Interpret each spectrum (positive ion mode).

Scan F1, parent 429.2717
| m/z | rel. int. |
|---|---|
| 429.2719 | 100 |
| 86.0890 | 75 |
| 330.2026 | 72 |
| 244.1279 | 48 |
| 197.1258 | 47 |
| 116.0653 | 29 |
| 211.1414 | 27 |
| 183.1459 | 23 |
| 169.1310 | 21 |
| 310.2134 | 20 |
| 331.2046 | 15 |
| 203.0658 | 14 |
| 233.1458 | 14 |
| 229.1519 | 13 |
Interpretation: Ion formula C20H37N4O6+; adduct and structure open. Retention 125 s.

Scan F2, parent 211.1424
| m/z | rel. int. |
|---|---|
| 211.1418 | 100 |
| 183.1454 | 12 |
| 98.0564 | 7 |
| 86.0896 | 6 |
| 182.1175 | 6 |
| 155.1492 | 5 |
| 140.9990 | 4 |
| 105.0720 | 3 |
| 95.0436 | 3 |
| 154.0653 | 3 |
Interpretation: Tentative composition C11H19N2O2+. This scan alone may not settle the call. Retention 172 s.

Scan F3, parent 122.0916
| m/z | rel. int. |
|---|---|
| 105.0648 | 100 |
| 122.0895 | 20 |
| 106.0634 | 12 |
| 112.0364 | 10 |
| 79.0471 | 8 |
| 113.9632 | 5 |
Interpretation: Tentative composition C3H12N3O2+. This scan alone may not settle the call. Retention 175 s.
Peaks:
105.0648: C3H9N2O2+ loss of NH3

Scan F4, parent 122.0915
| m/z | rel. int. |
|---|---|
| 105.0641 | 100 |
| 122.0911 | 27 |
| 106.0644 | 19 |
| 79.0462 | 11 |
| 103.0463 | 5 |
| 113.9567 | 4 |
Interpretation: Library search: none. No confident formula. Neutral losses: NH3 to 105.0641. Retention 177 s.

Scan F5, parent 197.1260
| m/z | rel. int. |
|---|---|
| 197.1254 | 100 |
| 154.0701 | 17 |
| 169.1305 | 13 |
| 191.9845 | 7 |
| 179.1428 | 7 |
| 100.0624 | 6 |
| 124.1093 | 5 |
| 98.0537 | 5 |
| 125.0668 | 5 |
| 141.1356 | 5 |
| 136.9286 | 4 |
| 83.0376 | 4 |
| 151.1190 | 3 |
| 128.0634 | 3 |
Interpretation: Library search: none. No confident formula. Neutral losses: CO to 169.1305, CH2O2 to 151.1190. Retention 181 s.

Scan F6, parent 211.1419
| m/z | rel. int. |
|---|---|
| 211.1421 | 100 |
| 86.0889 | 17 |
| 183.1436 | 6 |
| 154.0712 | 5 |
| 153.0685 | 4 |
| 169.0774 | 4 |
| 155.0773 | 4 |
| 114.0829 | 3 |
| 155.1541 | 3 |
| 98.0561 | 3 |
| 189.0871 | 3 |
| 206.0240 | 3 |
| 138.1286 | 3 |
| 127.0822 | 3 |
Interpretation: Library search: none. No confident formula. Low-mass fragments fit 155.1541 C9H19N2+. Retention 191 s.

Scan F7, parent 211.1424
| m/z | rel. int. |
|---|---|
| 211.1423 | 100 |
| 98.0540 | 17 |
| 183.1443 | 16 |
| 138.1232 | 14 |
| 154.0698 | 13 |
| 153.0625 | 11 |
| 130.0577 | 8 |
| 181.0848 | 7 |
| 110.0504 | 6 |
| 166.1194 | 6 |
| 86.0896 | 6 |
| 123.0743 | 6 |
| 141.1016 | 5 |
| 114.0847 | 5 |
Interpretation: Ion formula C11H19N2O2+; adduct and structure open. This scan alone may not settle the call. Retention 191 s.

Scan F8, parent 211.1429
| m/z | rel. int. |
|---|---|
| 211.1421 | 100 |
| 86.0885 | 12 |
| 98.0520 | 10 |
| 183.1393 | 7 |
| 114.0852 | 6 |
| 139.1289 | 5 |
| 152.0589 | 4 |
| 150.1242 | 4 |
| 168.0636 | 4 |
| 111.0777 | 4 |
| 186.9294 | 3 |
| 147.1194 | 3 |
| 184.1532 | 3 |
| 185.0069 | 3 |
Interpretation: Tentative composition C11H19N2O2+. This scan alone may not settle the call. Retention 201 s.

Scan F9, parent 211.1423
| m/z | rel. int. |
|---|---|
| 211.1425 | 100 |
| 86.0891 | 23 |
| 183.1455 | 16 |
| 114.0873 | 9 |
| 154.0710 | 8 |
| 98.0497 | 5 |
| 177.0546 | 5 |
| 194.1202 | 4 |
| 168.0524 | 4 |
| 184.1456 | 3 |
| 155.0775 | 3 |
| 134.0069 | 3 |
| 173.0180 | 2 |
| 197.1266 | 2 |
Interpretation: Tentative composition C11H19N2O2+. This scan alone may not settle the call. Retention 202 s.

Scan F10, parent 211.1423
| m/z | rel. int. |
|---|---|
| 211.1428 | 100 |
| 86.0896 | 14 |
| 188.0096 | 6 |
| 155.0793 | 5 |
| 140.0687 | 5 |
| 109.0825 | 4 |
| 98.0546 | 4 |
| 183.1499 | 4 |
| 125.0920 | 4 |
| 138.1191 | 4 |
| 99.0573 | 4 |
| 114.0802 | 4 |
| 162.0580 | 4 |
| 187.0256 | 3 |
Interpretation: Tentative composition C11H19N2O2+. This scan alone may not settle the call. Retention 206 s.

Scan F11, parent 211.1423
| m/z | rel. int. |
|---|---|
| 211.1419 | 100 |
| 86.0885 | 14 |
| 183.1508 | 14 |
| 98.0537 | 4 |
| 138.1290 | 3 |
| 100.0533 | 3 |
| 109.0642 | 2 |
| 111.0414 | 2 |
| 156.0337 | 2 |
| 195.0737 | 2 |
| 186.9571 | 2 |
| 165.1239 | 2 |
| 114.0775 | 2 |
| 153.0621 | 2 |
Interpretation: Tentative composition C11H19N2O2+. This scan alone may not settle the call. Retention 208 s.

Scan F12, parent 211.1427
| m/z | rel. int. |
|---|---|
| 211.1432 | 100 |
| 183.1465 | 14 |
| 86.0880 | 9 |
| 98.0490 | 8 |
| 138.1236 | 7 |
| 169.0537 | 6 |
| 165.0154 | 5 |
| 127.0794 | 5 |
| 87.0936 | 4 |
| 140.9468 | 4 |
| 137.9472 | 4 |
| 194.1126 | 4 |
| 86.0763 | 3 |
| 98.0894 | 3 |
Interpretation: Tentative composition C11H19N2O2+. This scan alone may not settle the call. Retention 209 s.

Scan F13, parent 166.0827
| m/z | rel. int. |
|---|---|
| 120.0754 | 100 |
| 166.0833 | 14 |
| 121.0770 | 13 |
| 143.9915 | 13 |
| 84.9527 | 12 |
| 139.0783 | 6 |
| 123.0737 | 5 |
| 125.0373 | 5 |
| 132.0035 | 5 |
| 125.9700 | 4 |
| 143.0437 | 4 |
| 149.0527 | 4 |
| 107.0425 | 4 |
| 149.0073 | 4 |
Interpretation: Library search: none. Tentative formulas, best first: C4H12N3O4+ 0.26. Retention 218 s.

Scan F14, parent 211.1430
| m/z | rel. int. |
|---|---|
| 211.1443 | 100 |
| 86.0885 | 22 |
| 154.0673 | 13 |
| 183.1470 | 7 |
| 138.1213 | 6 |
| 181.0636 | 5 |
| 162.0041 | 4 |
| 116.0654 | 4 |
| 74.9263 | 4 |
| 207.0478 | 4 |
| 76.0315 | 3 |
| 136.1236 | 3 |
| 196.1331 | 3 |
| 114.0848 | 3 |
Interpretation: Ion formula C11H19N2O2+; adduct and structure open. This scan alone may not settle the call. Retention 220 s.

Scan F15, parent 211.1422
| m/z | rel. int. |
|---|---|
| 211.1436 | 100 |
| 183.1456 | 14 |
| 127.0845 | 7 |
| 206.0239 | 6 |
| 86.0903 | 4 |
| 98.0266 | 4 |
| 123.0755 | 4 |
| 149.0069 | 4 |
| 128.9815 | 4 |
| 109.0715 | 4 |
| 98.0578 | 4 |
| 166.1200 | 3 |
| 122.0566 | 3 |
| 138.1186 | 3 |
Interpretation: Tentative composition C11H19N2O2+. This scan alone may not settle the call. Retention 221 s.

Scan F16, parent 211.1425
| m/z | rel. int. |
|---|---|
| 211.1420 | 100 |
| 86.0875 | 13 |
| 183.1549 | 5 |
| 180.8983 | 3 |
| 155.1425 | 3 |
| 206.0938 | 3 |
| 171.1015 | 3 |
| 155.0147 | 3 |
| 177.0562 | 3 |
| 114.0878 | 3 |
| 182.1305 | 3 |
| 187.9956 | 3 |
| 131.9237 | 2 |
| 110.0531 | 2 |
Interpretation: Tentative composition C11H19N2O2+. This scan alone may not settle the call. Retention 224 s.

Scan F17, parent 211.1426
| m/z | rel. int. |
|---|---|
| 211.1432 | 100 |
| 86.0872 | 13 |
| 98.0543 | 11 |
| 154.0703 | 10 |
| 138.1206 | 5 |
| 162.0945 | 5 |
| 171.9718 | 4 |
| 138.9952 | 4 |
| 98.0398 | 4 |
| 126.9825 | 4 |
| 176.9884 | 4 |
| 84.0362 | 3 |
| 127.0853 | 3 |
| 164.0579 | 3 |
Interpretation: Tentative composition C11H19N2O2+. This scan alone may not settle the call. Retention 225 s.

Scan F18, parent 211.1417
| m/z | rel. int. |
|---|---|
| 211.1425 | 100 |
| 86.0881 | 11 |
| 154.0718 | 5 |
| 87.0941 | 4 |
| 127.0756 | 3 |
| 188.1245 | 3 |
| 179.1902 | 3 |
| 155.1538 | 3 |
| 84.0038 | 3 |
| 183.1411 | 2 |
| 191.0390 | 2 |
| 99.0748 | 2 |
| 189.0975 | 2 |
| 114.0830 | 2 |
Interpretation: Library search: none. No confident formula. Low-mass fragments fit 155.1538 C9H19N2+. Retention 226 s.

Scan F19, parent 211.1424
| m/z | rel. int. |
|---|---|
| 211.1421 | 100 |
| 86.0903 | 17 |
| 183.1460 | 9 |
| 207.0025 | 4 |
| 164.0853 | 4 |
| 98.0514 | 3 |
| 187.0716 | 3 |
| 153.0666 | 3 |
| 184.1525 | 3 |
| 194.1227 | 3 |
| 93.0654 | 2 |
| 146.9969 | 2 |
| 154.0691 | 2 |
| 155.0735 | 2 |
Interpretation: Ion formula C11H19N2O2+; adduct and structure open. This scan alone may not settle the call. Retention 227 s.

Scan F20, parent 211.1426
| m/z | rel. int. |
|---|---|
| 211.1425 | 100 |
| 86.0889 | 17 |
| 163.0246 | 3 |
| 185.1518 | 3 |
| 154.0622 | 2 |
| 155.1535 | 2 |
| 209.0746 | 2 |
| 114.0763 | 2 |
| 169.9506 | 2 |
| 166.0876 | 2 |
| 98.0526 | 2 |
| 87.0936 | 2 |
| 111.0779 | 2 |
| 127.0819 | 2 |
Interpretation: Ion formula C11H19N2O2+; adduct and structure open. This scan alone may not settle the call. Retention 228 s.

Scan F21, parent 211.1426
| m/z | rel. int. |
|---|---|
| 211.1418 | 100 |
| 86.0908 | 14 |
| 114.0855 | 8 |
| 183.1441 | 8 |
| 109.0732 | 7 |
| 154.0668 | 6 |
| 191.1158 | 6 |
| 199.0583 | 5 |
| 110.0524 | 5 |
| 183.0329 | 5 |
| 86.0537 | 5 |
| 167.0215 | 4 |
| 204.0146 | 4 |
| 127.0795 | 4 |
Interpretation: Ion formula C11H19N2O2+; adduct and structure open. This scan alone may not settle the call. Retention 229 s.

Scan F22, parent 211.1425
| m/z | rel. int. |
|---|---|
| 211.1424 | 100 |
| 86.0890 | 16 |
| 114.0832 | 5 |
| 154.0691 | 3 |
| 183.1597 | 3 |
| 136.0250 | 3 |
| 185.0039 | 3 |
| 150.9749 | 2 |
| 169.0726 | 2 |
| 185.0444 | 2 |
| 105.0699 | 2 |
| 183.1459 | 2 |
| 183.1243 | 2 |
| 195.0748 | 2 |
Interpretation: Ion formula C11H19N2O2+; adduct and structure open. This scan alone may not settle the call. Retention 232 s.

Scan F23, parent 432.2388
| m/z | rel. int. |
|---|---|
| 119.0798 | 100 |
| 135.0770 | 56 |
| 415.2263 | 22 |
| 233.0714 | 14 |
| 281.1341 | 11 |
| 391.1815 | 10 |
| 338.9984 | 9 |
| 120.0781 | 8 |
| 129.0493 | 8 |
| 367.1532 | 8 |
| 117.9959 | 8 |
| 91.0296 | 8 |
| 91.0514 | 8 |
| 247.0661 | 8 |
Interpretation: Tentative composition C24H34NO6+. Some main peaks are unassigned, so the spectrum may be mixed. Retention 239 s.

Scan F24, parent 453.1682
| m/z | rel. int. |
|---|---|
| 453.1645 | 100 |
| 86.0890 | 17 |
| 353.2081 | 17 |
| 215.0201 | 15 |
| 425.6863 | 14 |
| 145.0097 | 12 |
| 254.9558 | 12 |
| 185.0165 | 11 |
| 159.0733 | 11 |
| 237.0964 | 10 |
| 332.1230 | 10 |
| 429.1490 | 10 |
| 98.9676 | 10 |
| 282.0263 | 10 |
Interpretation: Tentative composition C24H30KO6+. Another ion of the same compound would help confirm this. Retention 239 s.

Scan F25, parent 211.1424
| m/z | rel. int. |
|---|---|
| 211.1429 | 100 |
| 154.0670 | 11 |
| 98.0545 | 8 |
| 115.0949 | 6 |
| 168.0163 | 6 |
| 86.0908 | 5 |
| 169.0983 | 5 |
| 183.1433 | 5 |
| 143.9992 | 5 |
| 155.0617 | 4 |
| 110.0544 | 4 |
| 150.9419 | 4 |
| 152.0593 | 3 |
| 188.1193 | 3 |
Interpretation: Ion formula C11H19N2O2+; adduct and structure open. This scan alone may not settle the call. Retention 240 s.

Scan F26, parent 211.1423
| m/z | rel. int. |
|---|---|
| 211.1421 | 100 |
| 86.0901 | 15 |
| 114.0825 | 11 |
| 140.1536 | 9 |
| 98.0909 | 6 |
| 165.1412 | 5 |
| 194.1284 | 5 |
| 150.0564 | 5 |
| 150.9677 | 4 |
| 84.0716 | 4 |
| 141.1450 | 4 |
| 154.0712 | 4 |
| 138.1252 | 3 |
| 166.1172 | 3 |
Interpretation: Tentative composition C11H19N2O2+. This scan alone may not settle the call. Retention 241 s.

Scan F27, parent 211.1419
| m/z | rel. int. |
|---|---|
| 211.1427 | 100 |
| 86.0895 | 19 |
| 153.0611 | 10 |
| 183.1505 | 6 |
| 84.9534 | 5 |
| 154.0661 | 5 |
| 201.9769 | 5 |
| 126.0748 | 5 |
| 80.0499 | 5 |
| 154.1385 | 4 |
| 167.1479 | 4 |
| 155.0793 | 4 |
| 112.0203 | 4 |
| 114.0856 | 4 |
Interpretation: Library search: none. No confident formula. Neutral losses: C4H8 to 155.0793. Retention 241 s.

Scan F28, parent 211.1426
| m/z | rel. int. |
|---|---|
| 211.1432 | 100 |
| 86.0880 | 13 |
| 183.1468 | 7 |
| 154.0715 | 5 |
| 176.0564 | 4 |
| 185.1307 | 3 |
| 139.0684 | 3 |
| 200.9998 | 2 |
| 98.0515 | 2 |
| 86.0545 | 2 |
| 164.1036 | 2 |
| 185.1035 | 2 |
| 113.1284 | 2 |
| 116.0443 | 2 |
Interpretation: Tentative composition C11H19N2O2+. This scan alone may not settle the call. Retention 242 s.

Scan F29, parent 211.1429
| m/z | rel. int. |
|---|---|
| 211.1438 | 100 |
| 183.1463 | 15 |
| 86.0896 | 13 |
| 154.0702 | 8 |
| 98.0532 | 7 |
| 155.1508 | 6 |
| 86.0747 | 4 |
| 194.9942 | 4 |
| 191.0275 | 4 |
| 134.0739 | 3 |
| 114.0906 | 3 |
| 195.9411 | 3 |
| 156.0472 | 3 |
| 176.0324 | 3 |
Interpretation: Tentative composition C11H19N2O2+. Retention 244 s.

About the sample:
Organism listed for the study: Homo sapiens
Acquired on: maXis
Preparation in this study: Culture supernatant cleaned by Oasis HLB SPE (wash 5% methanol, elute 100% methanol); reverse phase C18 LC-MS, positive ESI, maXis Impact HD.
Strain: Staphylococcus epidermidis M23864:W2
Extract: SPE, 100% methanol elution
Material: culture supernatant
Medium: tryptic soy broth
Method: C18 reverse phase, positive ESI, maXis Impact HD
Setting: aerobic
Title: HMP cultures full set
Tags: bacteria, cultures, gut
MassIVE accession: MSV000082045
